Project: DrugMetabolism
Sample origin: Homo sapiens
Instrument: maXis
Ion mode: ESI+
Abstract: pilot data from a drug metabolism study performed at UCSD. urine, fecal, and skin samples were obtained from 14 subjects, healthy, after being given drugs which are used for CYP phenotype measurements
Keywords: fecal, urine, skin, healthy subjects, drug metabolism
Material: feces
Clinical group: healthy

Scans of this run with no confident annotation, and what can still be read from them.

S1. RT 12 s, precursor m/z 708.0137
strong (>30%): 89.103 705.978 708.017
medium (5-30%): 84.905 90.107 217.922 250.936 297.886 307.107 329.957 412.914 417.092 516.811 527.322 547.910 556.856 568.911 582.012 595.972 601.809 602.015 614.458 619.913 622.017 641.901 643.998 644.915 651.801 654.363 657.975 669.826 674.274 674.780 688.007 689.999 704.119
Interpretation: Mass differences fit H2O to 689.999, CH2O2 + H2O to 643.998.

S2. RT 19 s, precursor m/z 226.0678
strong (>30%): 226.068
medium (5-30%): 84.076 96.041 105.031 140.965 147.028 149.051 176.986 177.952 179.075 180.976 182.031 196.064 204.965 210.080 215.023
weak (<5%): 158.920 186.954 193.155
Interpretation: Composition C8H13NNaO5+; not identified further. Another ion of the same compound would help confirm this.

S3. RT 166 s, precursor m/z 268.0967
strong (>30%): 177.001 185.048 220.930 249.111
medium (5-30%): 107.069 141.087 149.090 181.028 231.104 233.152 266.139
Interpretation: Small ions: 149.090 C5H13N2O3+, 107.069 C4H11O3+.

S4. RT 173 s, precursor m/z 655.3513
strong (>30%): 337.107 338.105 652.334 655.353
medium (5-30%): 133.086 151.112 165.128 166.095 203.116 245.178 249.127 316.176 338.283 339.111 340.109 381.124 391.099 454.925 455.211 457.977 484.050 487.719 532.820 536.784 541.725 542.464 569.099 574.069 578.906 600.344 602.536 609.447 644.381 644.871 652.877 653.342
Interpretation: Small ions: 165.128 C11H17O+, 151.112 C10H15O+.

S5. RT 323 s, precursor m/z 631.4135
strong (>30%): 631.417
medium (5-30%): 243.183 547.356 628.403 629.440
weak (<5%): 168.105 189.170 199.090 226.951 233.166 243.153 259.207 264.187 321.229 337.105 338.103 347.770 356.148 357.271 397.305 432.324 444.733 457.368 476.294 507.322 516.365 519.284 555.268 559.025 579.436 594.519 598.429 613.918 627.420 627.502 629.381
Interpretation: Tentative composition C35H60NaO8+. Another ion of the same compound would help confirm this.
